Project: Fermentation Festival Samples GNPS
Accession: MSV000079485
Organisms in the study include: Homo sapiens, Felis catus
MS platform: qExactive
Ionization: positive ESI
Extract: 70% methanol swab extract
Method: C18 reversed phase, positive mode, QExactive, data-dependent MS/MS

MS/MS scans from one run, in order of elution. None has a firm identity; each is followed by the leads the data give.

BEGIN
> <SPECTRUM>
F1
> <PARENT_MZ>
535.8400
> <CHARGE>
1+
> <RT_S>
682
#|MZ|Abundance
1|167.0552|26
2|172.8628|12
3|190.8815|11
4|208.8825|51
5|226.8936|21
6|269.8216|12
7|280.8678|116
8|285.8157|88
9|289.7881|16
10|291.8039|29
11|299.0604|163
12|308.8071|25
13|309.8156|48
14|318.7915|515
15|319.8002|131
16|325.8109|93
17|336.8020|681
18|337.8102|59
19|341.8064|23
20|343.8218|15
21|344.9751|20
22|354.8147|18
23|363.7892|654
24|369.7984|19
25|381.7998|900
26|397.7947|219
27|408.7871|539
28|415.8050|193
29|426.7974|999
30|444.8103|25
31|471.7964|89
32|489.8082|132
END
Likely inorganic or metal-containing ion.

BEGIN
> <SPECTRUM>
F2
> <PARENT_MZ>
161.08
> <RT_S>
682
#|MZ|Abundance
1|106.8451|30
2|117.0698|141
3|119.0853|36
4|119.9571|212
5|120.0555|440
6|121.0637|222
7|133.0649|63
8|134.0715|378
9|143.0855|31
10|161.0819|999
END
No confident match or formula.

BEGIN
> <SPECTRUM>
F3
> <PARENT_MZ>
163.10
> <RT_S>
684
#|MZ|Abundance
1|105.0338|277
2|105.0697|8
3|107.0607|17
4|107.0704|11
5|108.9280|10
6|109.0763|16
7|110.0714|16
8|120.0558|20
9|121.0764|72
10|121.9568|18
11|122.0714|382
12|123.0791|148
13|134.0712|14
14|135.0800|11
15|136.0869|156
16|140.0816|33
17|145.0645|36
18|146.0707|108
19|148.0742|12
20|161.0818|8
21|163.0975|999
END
Fragments with one fitting formula: 121.0764 C7H9N2+.

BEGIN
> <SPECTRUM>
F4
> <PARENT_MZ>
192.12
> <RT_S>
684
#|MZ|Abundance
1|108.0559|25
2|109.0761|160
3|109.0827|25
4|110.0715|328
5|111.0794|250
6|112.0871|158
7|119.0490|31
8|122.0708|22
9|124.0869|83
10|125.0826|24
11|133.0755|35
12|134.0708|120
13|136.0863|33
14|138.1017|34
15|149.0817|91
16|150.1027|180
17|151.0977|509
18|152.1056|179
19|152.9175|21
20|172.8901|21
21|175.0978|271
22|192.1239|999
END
Fragments with one fitting formula: 138.1017 C7H12N3+, 124.0869 C6H10N3+.

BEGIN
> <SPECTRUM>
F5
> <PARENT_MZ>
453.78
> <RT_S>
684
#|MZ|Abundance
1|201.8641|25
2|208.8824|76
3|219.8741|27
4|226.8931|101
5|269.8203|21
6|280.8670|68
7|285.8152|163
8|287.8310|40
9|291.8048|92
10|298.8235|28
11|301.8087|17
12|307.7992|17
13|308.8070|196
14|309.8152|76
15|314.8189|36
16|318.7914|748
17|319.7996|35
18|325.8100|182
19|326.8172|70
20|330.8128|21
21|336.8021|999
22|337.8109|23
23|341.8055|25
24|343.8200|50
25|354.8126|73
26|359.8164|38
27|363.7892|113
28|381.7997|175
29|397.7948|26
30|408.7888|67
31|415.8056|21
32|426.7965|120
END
Likely inorganic or metal-containing ion.

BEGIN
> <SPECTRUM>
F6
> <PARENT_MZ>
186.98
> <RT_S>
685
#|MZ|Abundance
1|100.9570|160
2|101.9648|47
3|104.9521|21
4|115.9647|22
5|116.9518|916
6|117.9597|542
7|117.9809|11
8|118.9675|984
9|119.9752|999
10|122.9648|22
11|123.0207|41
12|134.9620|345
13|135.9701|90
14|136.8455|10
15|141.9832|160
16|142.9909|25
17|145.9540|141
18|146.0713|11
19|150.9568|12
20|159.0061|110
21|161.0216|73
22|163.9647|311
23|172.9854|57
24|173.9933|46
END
Likely inorganic or metal-containing ion.

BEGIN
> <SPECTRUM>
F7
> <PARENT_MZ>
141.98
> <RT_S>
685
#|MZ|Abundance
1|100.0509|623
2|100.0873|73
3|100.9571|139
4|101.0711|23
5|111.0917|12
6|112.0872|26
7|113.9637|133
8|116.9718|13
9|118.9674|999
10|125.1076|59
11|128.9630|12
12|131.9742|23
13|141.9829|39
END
Likely inorganic or metal-containing ion. This scan alone may not settle the call.

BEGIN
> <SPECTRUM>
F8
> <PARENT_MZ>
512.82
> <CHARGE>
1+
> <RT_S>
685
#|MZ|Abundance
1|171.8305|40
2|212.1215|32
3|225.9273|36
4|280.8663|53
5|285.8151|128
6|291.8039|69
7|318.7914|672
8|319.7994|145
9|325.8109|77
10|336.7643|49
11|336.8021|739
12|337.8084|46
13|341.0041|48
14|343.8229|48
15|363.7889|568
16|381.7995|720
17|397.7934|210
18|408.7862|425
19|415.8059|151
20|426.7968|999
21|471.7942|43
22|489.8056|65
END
Likely inorganic or metal-containing ion.

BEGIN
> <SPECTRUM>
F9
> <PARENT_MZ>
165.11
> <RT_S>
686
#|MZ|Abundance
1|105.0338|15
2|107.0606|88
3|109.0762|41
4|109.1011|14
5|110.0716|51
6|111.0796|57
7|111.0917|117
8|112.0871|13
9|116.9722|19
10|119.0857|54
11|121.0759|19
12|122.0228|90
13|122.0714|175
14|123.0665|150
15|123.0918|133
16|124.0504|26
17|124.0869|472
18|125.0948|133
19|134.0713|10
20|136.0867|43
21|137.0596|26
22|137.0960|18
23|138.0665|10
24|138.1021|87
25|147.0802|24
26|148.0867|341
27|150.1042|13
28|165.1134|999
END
Fragments with one fitting formula: 111.0917 C6H11N2+.

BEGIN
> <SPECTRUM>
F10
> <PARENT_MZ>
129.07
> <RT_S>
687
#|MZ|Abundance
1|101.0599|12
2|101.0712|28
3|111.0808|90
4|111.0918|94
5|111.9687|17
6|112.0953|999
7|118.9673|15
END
No confident match or formula.

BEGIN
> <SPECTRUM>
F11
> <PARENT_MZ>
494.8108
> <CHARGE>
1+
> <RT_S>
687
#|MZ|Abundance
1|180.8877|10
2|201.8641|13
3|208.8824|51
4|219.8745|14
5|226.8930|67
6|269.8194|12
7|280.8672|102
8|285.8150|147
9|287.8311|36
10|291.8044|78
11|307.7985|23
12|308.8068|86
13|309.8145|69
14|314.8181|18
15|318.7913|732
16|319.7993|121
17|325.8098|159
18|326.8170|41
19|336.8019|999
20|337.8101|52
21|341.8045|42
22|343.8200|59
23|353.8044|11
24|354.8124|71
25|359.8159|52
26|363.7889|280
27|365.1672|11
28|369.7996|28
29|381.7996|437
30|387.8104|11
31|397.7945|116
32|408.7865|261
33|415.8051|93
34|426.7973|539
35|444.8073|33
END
Likely inorganic or metal-containing ion.

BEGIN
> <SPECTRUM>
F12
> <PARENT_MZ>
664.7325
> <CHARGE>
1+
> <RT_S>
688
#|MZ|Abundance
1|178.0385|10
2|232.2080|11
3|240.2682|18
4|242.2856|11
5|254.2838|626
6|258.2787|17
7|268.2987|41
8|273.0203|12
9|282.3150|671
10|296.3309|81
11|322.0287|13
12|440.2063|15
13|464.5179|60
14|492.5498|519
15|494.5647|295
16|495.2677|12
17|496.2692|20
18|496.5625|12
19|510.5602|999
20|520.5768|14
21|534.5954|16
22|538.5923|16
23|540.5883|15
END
Unknown.

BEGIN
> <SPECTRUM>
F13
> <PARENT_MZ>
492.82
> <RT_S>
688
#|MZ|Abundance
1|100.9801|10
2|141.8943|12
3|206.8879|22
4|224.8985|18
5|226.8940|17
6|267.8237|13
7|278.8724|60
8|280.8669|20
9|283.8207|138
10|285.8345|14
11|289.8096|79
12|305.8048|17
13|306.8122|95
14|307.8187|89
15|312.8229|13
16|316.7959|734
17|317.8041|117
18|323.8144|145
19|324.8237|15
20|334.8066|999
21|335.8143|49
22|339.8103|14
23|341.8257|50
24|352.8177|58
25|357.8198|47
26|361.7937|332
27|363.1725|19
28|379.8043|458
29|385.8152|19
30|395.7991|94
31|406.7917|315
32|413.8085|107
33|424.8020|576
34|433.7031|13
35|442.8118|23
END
Likely inorganic or metal-containing ion.

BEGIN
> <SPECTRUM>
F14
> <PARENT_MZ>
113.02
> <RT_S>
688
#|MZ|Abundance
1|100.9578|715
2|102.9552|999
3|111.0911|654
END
Likely inorganic or metal-containing ion. This scan alone may not settle the call.

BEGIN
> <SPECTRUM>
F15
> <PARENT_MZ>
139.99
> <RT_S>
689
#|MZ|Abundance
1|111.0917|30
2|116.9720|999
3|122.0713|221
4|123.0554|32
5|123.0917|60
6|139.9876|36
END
Likely inorganic or metal-containing ion. This scan alone may not settle the call.

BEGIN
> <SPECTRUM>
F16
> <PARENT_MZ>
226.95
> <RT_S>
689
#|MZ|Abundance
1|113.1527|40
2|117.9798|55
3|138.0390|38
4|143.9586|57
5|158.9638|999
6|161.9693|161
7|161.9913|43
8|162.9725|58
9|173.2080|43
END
Likely inorganic or metal-containing ion.
